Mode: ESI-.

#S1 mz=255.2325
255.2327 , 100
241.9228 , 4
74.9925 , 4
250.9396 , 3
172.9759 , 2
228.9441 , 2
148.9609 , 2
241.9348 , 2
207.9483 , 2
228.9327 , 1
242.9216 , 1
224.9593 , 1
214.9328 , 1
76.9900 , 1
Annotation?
Formula: undetermined. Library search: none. Observed at 1227 s. Energy setting: 35.

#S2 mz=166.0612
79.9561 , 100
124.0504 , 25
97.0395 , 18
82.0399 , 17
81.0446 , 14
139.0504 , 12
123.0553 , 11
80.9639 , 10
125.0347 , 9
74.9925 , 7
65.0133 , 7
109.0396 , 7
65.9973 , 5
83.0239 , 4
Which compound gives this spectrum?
Losses from the precursor: C2H2O to 124.0504, HNCO to 123.0553. By mass alone: 139.0504 C6H7N2O2-, 125.0347 C5H5N2O2-, 124.0504 C5H6N3O-, 123.0553 C6H7N2O-, 109.0396 C5H5N2O-, 97.0395 C4H5N2O-, 82.0399 C3H4N3-, 81.0446 C4H5N2-. Formula: undetermined. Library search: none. Observed at 1228 s. Energy setting: 35.

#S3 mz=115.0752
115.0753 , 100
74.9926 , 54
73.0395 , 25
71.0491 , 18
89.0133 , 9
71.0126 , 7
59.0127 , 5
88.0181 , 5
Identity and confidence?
By mass alone: 73.0395 C2H5N2O-, 71.0126 C3H3O2-, 59.0127 C2H3O2-. Formula: undetermined. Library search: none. The spectrum may be mixed. Observed at 1229 s. Energy setting: 35.

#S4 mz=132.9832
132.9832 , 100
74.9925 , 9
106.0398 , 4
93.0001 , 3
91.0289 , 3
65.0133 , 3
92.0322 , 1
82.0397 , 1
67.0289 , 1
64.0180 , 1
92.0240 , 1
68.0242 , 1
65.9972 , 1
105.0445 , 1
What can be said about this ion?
Formula: undetermined. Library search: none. Observed at 1230 s. Energy setting: 35.

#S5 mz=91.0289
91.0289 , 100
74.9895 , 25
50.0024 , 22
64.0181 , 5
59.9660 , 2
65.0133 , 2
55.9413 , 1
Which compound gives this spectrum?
By mass alone: 64.0181 C4H2N-. Formula: undetermined. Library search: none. The spectrum may be mixed. Observed at 1231 s. Energy setting: 35.

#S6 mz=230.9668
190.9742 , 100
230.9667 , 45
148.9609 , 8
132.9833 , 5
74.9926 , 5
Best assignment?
Reads as inorganic or metal-containing ion. Confidence 0.80. Observed at 1232 s. Energy setting: 35.

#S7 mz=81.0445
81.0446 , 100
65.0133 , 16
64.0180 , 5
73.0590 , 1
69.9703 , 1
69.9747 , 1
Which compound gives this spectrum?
Losses from the precursor: NH3 to 64.0180. By mass alone: 64.0180 C4H2N-. Formula: undetermined. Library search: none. Observed at 1232 s. Energy setting: 35.

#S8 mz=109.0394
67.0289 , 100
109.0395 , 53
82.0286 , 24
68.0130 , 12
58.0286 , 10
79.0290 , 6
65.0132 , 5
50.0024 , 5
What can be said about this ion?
Losses from the precursor: HCN to 82.0286, C2H2O to 67.0289. By mass alone: 82.0286 C4H4NO-, 79.0290 C4H3N2-, 68.0130 C3H2NO-, 67.0289 C3H3N2-. Formula: undetermined. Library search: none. Observed at 1233 s. Energy setting: 35.

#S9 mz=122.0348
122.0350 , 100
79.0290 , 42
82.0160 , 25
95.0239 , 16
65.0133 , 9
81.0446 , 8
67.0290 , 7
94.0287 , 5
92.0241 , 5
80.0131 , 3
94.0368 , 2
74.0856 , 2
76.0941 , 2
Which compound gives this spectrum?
Losses from the precursor: HCN to 95.0239, CH2O to 92.0241, HNCO to 79.0290. By mass alone: 95.0239 C4H3N2O-, 94.0287 C5H4NO-, 92.0241 C4H2N3-, 80.0131 C4H2NO-, 79.0290 C4H3N2-, 67.0290 C3H3N2-. Formula: undetermined. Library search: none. Observed at 1234 s. Energy setting: 35.

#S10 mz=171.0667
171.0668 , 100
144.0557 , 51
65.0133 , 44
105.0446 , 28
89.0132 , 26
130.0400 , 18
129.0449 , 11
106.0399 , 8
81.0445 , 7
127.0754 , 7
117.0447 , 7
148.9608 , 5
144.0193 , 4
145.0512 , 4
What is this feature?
Best ion formula, uncertain: C9H7N4-. This spectrum alone may not be enough to confirm it. Confidence 0.75. Observed at 1234 s. Energy setting: 35.
Candidates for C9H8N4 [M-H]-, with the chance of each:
2-(2-phenylhydrazinyl)propanedinitrile, N#CC(C#N)NNc1ccccc1: 0.14
CC(CC(C#N)C#N)C(C#N)C#N (in silico): 0.05
2-ethylpropane-1,1,3,3-tetracarbonitrile, CCC(C(C#N)C#N)C(C#N)C#N: 0.04
something else: 0.77
Peaks:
65.0133 C3HN2-
105.0446 C6H5N2- (loss of C3H2N2)
106.0399 C5H4N3- (loss of C4H3N)
117.0447 C7H5N2- (loss of C2H2N2)
129.0449 C8H5N2- (loss of CH2N2)
130.0400 C7H4N3- (loss of C2H3N)
144.0557 C8H6N3- (loss of HCN)
145.0512 C7H5N4- (loss of C2H2)
171.0668 C9H7N4- (precursor)

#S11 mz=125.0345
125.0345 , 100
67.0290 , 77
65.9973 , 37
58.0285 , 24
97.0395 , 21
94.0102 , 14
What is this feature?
Losses from the precursor: CO to 97.0395. By mass alone: 97.0395 C4H5N2O-, 67.0290 C3H3N2-. Formula: undetermined. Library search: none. Observed at 1234 s. Energy setting: 35.

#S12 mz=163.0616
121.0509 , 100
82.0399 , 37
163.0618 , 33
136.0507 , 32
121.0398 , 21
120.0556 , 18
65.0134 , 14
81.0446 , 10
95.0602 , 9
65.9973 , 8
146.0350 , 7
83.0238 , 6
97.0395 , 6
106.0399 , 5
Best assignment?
Best ion formula, uncertain: C7H7N4O-. This spectrum alone may not be enough to confirm it. Confidence 0.59. Observed at 1235 s. Energy setting: 35.
Peaks:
65.0134 C3HN2- (loss of C4H6N2O)
65.9973 C3NO- (loss of C4H7N3)
81.0446 C4H5N2- (loss of C3H2N2O)
82.0399 C3H4N3- (loss of C4H3NO)
83.0238 C3H3N2O- (loss of C4H4N2)
95.0602 C5H7N2- (loss of C2N2O)
97.0395 C4H5N2O- (loss of C3H2N2)
106.0399 C5H4N3- (loss of C2H3NO)
120.0556 C6H6N3- (loss of HNCO)
121.0398 C6H5N2O- (loss of CH2N2)
121.0509 C5H5N4- (loss of C2H2O)
136.0507 C6H6N3O- (loss of HCN)
146.0350 C7H4N3O- (loss of NH3)
163.0618 C7H7N4O- (precursor)

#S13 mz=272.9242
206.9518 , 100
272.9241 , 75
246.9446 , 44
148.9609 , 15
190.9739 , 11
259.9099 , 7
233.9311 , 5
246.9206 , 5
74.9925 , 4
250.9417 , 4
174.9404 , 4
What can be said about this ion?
Reads as inorganic or metal-containing ion. Confidence 0.80. Observed at 1236 s. Energy setting: 35.

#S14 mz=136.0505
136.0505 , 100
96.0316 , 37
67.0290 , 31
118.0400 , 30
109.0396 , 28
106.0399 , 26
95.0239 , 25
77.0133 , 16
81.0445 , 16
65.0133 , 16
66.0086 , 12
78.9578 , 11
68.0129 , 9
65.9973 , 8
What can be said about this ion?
Losses from the precursor: H2O to 118.0400, HCN to 109.0396, CH2O to 106.0399. By mass alone: 118.0400 C6H4N3-, 109.0396 C5H5N2O-, 106.0399 C5H4N3-, 95.0239 C4H3N2O-, 81.0445 C4H5N2-, 68.0129 C3H2NO-, 67.0290 C3H3N2-. Formula: undetermined. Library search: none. Observed at 1236 s. Energy setting: 35.

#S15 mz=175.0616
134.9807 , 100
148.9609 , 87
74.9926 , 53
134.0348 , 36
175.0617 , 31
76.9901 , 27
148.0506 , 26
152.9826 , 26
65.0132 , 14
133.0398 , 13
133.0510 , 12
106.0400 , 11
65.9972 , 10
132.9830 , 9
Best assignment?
Best ion formula, uncertain: C7H11O5-. Some main peaks are unassigned, so the spectrum may be mixed. Observed at 1237 s. Energy setting: 35.

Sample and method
Acquired on: Q Exactive
Study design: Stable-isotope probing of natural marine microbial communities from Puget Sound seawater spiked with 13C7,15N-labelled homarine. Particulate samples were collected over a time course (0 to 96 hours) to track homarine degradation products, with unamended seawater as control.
Treatment: 13C7,15N-labelled homarine
Time: 48 hours
Material: marine particulate matter on filter
Dose: 90 nM
Latitude and longitude as deposited: 48.15 N, 123.01 W
Setting: Puget Sound seawater, 8 m depth, summer
Method: HILIC negative mode DDA
Dataset: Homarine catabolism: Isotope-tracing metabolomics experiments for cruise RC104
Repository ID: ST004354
